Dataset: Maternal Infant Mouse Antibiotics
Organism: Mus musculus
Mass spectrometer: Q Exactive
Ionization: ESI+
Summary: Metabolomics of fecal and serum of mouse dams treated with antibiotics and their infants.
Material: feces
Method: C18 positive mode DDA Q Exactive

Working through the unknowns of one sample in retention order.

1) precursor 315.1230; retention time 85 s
55.0548(0.03)
70.0655(0.05)
86.0966(0.02)
101.0599(0.04) "C5H9O2+"
105.0336(0.16) "C7H5O+ benzoyl"
149.0600(1.00) "C9H9O2+ (*CCOC(=O)c1ccccc1)"
150.0632(0.09)
157.0974(0.02)
185.0838(0.02)
216.1022(0.12)
285.1362(0.03)
ID: [M+H]+ of C18H18O5, probably Diethylene glycol dibenzoate, O=C(OCCOCCOC(=O)c1ccccc1)c1ccccc1. This scan alone may not settle the call. Estimated probability 0.74.
Structure candidates for C18H18O5 [M+H]+, most likely first: Diethylene glycol dibenzoate, O=C(OCCOCCOC(=O)c1ccccc1)c1ccccc1, p=0.74 | something else, p=0.26

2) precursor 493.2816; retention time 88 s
70.0655(0.14) "C4H8N+"
84.0810(0.27) "C5H10N+"
98.0965(0.32) "C6H12N+"
100.0758(0.15) "C5H10NO+"
112.1122(1.00) "C7H14N+"
129.1388(0.61) "C7H17N2+"
155.1181(0.68) "C8H15N2O+"
198.1605(0.24) "C10H20N3O+"
212.1762(0.26) "C11H22N3O+"
229.2026(0.16) "C11H25N4O+"
240.1709(0.24) "C12H22N3O2+"
251.0706(0.14) "C16H11O3+"
251.1066(0.14) "C17H15O2+"
493.2815(0.81) "C28H37N4O4+ precursor"
ID: Tentatively O=C1C2c3cc(ccc3OC2c2ccc(O)cc2)C2CC(O)=NCCCN1CCCCNCCCN2 or a related isomer (C28H36N4O4, [M+H]+). Estimated probability 0.52.
Structure candidates for C28H36N4O4 [M+H]+, most likely first: O=C1C2c3cc(ccc3OC2c2ccc(O)cc2)C2CC(O)=NCCCN1CCCCNCCCN2, p=0.36 | O=C1CC2NCCCNCCCCN(CCCN1)C(=O)C1c3c(cccc32)OC1c1ccc(O)cc1, p=0.12 | O=C1CC2NCCCNCCCCN(CCCN1)C(=O)C=Cc1ccc(O)c(c1)Oc1ccc2cc1, p=0.09 | O=C1CC2NCCCCNCCCN(CCCN1)C(=O)C1c3cc2ccc3OC1c1ccc(O)cc1, p=0.06 | something else, p=0.37

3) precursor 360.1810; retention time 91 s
105.0337(0.35) "C7H5O+"
106.0371(0.02)
163.0756(1.00) "C10H11O2+"
164.0789(0.11)
ID: Tentatively Di(propylene glycol) dibenzoate, CC(COCC(C)OC(=O)c1ccccc1)OC(=O)c1ccccc1 (C20H22O5, [M+NH4]+). Class: Benzene and substituted derivatives. Estimated probability 0.63.
Structure candidates for C20H22O5 [M+NH4]+, most likely first: Di(propylene glycol) dibenzoate, CC(COCC(C)OC(=O)c1ccccc1)OC(=O)c1ccccc1, p=0.63 | 2-(2-benzoyloxypropoxy)propyl benzoate, CC(COC(=O)c1ccccc1)OCC(C)OC(=O)c1ccccc1, p=0.14 | 2-(1-benzoyloxypropan-2-yloxy)propyl benzoate, CC(COC(=O)c1ccccc1)OC(C)COC(=O)c1ccccc1, p=0.06 | 3-(3-benzoyloxypropoxy)propyl benzoate, O=C(OCCCOCCCOC(=O)c1ccccc1)c1ccccc1, p=0.04 | something else, p=0.13

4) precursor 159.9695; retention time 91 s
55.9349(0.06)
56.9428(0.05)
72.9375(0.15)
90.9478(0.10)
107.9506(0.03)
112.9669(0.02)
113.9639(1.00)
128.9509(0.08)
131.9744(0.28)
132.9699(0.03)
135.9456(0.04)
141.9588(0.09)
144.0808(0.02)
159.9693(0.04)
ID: Likely inorganic or metal-containing ion. Estimated probability 0.80.

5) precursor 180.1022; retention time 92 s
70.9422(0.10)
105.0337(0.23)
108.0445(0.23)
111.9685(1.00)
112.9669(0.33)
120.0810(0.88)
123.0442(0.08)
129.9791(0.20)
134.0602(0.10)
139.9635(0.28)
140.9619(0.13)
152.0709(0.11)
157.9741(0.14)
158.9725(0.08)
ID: Composition C10H14NO2+; not identified further. Some main peaks are unassigned, so the spectrum may be mixed.

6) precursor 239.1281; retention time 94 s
57.0340(0.03)
59.0497(0.37) "C3H7O+"
60.0812(0.06)
89.0598(0.06) "C4H9O2+"
101.0598(0.24) "C5H9O2+"
105.0337(1.00) "C7H5O+"
106.0371(0.08)
108.0444(0.04)
149.0600(0.42) "C9H9O2+ (C4H10O2 lost)"
150.0634(0.04)
163.0756(0.86) "C10H11O2+ (C3H8O2 lost)"
164.0790(0.08)
181.0497(0.03)
195.1129(0.03)
ID: Ion C13H19O4+, likely [M+H]+ of C13H18O4; structure open. Estimated probability 0.71.

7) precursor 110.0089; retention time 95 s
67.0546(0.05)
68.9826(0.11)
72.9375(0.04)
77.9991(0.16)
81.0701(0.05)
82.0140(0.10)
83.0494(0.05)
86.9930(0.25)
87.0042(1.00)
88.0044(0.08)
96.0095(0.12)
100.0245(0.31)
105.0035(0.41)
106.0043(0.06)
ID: Probably not a sample metabolite as such: magnesium adduct ion, MgC3H4NO2+. Estimated probability 0.94.

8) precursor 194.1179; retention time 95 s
58.0657(0.19) "C3H8N+"
59.0497(0.05) "C3H7O+"
89.0599(0.15)
125.9641(0.04)
134.0600(0.06) "C8H8NO+ (C3H8O lost)"
135.0443(0.51) "C8H7O2+ (C3H9N lost)"
136.0475(0.04)
141.9706(0.06)
142.9785(0.05)
170.9142(0.06)
170.9732(0.07)
178.9508(0.04)
188.9248(0.06)
194.1178(1.00) "C11H16NO2+ precursor"
ID: Tentative composition C11H16NO2+. Estimated probability 0.66.
Structure candidates for C11H16NO2 [M]+, most likely first: (3-carboxyphenyl)methyl-trimethylazanium, C[N+](C)(C)Cc1cccc(C(=O)O)c1, p=0.36 | (4-carboxyphenyl)methyl-trimethylazanium, C[N+](C)(C)Cc1ccc(C(=O)O)cc1, p=0.05 | something else, p=0.59

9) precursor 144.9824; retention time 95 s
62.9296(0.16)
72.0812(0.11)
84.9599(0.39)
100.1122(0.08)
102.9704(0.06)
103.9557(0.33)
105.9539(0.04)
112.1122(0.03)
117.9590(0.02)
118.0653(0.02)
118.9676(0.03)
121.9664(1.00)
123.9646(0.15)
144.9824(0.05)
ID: Likely inorganic or metal-containing ion. Estimated probability 0.80.

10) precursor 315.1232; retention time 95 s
86.0966(0.03)
105.0336(0.15) "C7H5O+ benzoyl"
116.0708(0.03)
149.0600(1.00) "C9H9O2+ (*CCOC(=O)c1ccccc1)"
150.0633(0.10)
ID: [M+H]+ of C18H18O5, probably Diethylene glycol dibenzoate, O=C(OCCOCCOC(=O)c1ccccc1)c1ccccc1. Estimated probability 0.84.
Structure candidates for C18H18O5 [M+H]+, most likely first: Diethylene glycol dibenzoate, O=C(OCCOCCOC(=O)c1ccccc1)c1ccccc1, p=0.84 | something else, p=0.16

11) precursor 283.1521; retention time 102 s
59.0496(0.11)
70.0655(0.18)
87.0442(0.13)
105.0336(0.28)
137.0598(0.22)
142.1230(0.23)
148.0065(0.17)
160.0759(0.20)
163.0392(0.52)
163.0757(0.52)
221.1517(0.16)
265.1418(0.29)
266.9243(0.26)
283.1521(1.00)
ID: Mass differences fit H2O to 265.1418. Small ions: 142.1230 C8H16NO+, 87.0442 C4H7O2+, 70.0655 C4H8N+, 59.0496 C3H7O+.

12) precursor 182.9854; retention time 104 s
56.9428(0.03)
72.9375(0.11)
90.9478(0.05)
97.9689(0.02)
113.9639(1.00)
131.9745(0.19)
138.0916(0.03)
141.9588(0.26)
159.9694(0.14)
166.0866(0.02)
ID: Likely inorganic or metal-containing ion. Estimated probability 0.80.

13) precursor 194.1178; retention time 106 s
58.0657(0.16) "C3H8N+"
73.0287(0.04) "C3H5O2+"
89.0599(0.17)
133.1014(0.06) "C10H13+ (CH3NO2 lost)"
135.0442(0.53) "C8H7O2+ (C3H9N lost)"
136.0474(0.06)
141.9706(0.05)
149.0599(0.07) "C9H9O2+ (C2H7N lost)"
167.0704(0.06)
170.9733(0.08)
172.9778(0.04)
177.0549(0.04)
188.9248(0.04)
194.1178(1.00) "C11H16NO2+ precursor"
ID: Tentative composition C11H16NO2+. Estimated probability 0.66.
Structure candidates for C11H16NO2 [M]+, most likely first: (3-carboxyphenyl)methyl-trimethylazanium, C[N+](C)(C)Cc1cccc(C(=O)O)c1, p=0.35 | (4-carboxyphenyl)methyl-trimethylazanium, C[N+](C)(C)Cc1ccc(C(=O)O)cc1, p=0.05 | something else, p=0.60

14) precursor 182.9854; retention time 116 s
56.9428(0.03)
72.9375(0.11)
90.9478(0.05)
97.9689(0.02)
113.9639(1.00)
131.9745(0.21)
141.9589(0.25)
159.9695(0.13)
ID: Likely inorganic or metal-containing ion. Estimated probability 0.80.

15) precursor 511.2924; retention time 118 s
58.0657(0.19) "C3H8N+"
70.0655(0.65) "C4H8N+"
72.0811(0.49) "C4H10N+"
84.0811(0.36) "C5H10N+"
86.0966(0.26) "C5H12N+"
112.1122(1.00) "C7H14N+"
116.0708(0.24) "C5H10NO2+"
129.1389(0.73) "C7H17N2+"
136.0760(0.22) "C8H10NO+"
177.0548(0.54) "C10H9O3+"
213.1237(0.59) "C10H17N2O3+"
236.1286(0.14) "C13H18NO3+"
253.1549(0.44) "C13H21N2O3+"
511.2919(0.46) "C28H39N4O5+ precursor"
ID: Tentative composition C28H39N4O5+. Another ion of the same compound would help confirm this. Estimated probability 0.86.

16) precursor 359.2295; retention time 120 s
70.0655(0.05) "C4H8N+"
72.0811(0.20) "C4H10N+"
83.0606(0.05) "C4H7N2+"
84.0446(0.05) "C4H6NO+"
86.0966(0.13) "C5H12N+"
105.0336(0.34) "C7H5O+"
118.0864(0.25) "C5H12NO2+"
163.0755(1.00) "C10H11O2+"
164.0789(0.05)
196.1446(0.19) "C10H18N3O+"
197.1286(0.15) "C10H17N2O2+"
214.1551(0.08) "C10H20N3O2+"
224.1396(0.08) "C11H18N3O2+"
341.2188(0.10) "C16H29N4O4+ (H2O lost)"
ID: Tentatively Gln-Leu-Val, CC(C)CC(NC(=O)C(N)CCC(N)=O)C(=O)NC(C(=O)O)C(C)C or a related isomer (C16H30N4O5, [M+H]+). Estimated probability 0.50.

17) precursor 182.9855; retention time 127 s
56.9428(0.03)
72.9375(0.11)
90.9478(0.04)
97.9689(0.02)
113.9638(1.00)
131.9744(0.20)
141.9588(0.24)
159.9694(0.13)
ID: Likely inorganic or metal-containing ion. Estimated probability 0.80.

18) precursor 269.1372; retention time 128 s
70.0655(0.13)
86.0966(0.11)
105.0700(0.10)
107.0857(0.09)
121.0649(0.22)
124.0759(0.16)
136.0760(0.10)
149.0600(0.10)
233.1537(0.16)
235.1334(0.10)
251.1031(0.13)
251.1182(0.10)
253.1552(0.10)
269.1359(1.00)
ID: Small ions: 136.0760 C8H10NO+, 124.0759 C7H10NO+, 121.0649 C8H9O+, 107.0857 C8H11+, 105.0700 C8H9+, 86.0966 C5H12N+, 70.0655 C4H8N+.

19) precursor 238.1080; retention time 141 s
59.0497(0.41) "C3H7O+"
89.0598(0.06) "C4H9O2+"
101.0598(0.06) "C5H9O2+"
105.0337(1.00) "C7H5O+"
120.0811(0.06) "C8H10N+"
121.0650(0.06) "C8H9O+"
136.0760(0.62) "C8H10NO+"
137.0793(0.06)
144.0810(0.28) "C10H10N+ (C2H6O4 lost)"
149.0600(0.39) "C9H9O2+ (C3H7NO2 lost)"
163.0756(0.79) "C10H11O2+ (C2H5NO2 lost)"
178.0864(0.22) "C10H12NO2+ (C2H4O2 lost)"
179.0706(0.10) "C10H11O3+ (C2H5NO lost)"
196.0971(0.08) "C10H14NO3+ (C2H2O lost)"
ID: Tentatively methyl (2S)-2-acetamido-3-(4-hydroxyphenyl)propanoate, COC(=O)C(Cc1ccc(O)cc1)NC(C)=O or a related isomer (C12H15NO4, [M+H]+). Class: Carboxylic acids and derivatives. Estimated probability 0.50.
Structure candidates for C12H15NO4 [M+H]+, most likely first: methyl (2S)-2-acetamido-3-(4-hydroxyphenyl)propanoate, COC(=O)C(Cc1ccc(O)cc1)NC(C)=O, p=0.41 | 3-(4-hydroxyphenyl)-2-(propanoylamino)propanoic acid, CCC(=O)NC(Cc1ccc(O)cc1)C(=O)O, p=0.04 | something else, p=0.55

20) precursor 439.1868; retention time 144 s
70.0656(0.96) "C4H8N+"
72.0812(0.86) "C4H10N+"
86.0966(0.53) "C5H12N+"
110.0715(0.70)
116.0708(0.71) "C5H10NO2+"
139.0392(0.45) "C7H7O3+"
157.0498(0.64) "C7H9O4+"
182.0927(0.97)
201.0547(0.55) "C12H9O3+"
210.0876(1.00)
213.1235(0.45) "C10H17N2O3+"
323.0917(0.55) "C19H15O5+"
422.1609(0.24) "C24H24NO6+ (NH3 lost)"
439.1866(0.38) "C24H27N2O6+ precursor"
ID: Ion C24H27N2O6+, likely [M+H]+ of C24H26N2O6; structure open. This scan alone may not settle the call. Estimated probability 0.80.

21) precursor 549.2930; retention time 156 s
70.0655(0.40) "C4H8N+"
72.0812(0.16) "C4H10N+"
86.0966(0.29) "C5H12N+"
116.0708(0.91) "C5H10NO2+"
120.0810(0.73) "C8H10N+"
126.0222(0.26)
146.0815(0.16) "C6H12NO3+"
192.1021(0.22) "C11H14NO2+"
206.1176(0.13) "C12H16NO2+"
207.1134(0.11) "C11H15N2O2+"
223.1444(1.00) "C12H19N2O2+"
224.1480(0.14)
251.1393(0.51) "C13H19N2O3+"
263.1394(0.49) "C14H19N2O3+"
ID: Tentative composition C27H41N4O8+. Estimated probability 0.52.

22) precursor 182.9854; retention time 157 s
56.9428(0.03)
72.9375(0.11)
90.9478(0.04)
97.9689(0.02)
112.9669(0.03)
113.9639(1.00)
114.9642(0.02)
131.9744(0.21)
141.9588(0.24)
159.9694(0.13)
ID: Likely inorganic or metal-containing ion. Estimated probability 0.80.

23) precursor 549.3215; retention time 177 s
70.0656(0.14) "C4H8N+"
86.0966(0.14) "C5H12N+"
116.0708(0.45) "C5H10NO2+"
120.0810(1.00) "C8H10N+"
121.0843(0.09)
126.0222(0.63) "C2H8NO3S+"
146.0814(0.10) "C6H12NO3+"
196.0276(0.07) "C5H10NO5S+"
208.0641(0.20) "C7H14NO4S+"
263.1393(0.12) "C14H19N2O3+"
335.2375(0.19)
353.2482(0.10)
478.2630(0.10) "C26H40NO5S+ (H9NO3 lost)"
496.2733(0.07) "C26H42NO6S+ (2 H2O + NH3 lost)"
ID: Tentative composition C26H49N2O8S+. Another ion of the same compound would help confirm this. Estimated probability 0.80.

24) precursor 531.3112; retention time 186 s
86.0966(0.38) "C5H12N+"
116.0708(0.40) "C5H10NO2+"
120.0810(0.42) "C8H10N+"
126.0222(1.00) "C2H8NO3S+"
208.0641(0.29) "C7H14NO4S+"
235.1484(0.15)
241.1550(0.17) "C12H21N2O3+"
253.1591(0.14)
263.1394(0.20) "C14H19N2O3+"
269.1499(0.15) "C13H21N2O4+"
317.2269(0.22)
335.2373(0.63)
460.2523(0.16) "C26H38NO4S+ (H9NO3 lost)"
478.2629(0.22) "C26H40NO5S+ (2 H2O + NH3 lost)"
ID: Ion C26H47N2O7S+, likely [M+NH4]+ of C26H43NO7S; structure open. This scan alone may not settle the call. Estimated probability 0.88.

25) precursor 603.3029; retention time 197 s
70.0655(0.23) "C4H8N+"
86.0966(0.26) "C5H12N+"
116.0708(0.89) "C5H10NO2+"
120.0810(1.00) "C8H10N+"
182.0815(0.26) "C9H12NO3+"
200.0920(0.38) "C9H14NO4+"
210.0763(0.16) "C10H12NO4+"
228.0869(0.14) "C10H14NO5+"
251.1396(0.12) "C13H19N2O3+"
263.1395(0.56) "C14H19N2O3+"
295.1657(0.48) "C15H23N2O4+"
313.1765(0.22) "C15H25N2O5+"
323.1606(0.27) "C16H23N2O5+"
341.1718(0.18) "C16H25N2O6+"
ID: Ion C30H43N4O9+, likely [M+H]+ of C30H42N4O9; structure open. Estimated probability 0.87.

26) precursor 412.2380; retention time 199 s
67.0547(0.46) "C5H7+"
70.0655(0.55)
72.0811(0.49)
81.0701(0.92) "C6H9+"
95.0857(0.92) "C7H11+"
107.0857(0.41) "C8H11+"
109.1014(0.40) "C8H13+"
121.1014(0.40)
125.0963(0.42) "C8H13O+"
149.0963(0.91) "C10H13O+"
189.1123(0.39) "C9H17O4+"
277.2167(0.81)
279.2322(1.00)
377.2810(0.39)
ID: Composition C18H38NO7S+; not identified further. Estimated probability 0.90.

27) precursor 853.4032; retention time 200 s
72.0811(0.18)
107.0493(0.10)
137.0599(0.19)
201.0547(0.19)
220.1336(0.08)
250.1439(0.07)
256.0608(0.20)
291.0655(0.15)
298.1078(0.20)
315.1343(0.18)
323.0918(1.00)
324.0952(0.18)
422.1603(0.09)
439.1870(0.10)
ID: Small ions: 137.0599 C8H9O2+, 107.0493 C7H7O+, 72.0811 C4H10N+.

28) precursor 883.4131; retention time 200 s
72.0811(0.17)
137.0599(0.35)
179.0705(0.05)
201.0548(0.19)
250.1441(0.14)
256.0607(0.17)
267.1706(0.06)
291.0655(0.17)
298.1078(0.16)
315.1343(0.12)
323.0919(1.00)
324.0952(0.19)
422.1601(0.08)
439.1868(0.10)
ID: Small ions: 137.0599 C8H9O2+, 72.0811 C4H10N+.

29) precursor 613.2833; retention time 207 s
126.0222(1.00) "C2H8NO3S+"
147.0442(0.22) "C9H7O2+"
177.0551(0.17) "C10H9O3+"
199.1483(0.17) "C15H19+"
204.1022(0.23) "C12H14NO2+"
208.0643(0.21) "C7H14NO4S+"
209.1327(0.27)
227.1435(0.27) "C16H19O+"
319.2426(0.37)
337.2530(0.60)
338.2566(0.24)
462.2674(0.67)
463.2718(0.18)
480.2793(0.18)
ID: Ion C26H49N2O10S2+, likely [M+NH4]+ of C26H45NO10S2; structure open. Class: Steroids and steroid derivatives. Estimated probability 0.89.
Structure candidates for C26H45NO10S2 [M+NH4]+, most likely first: CC(CCC(=O)NCCS(=O)(=O)O)C1CCC2C3C(OS(=O)(=O)O)C(O)C4CC(O)CCC4(C)C3CCC12C, p=0.14 | something else, p=0.86
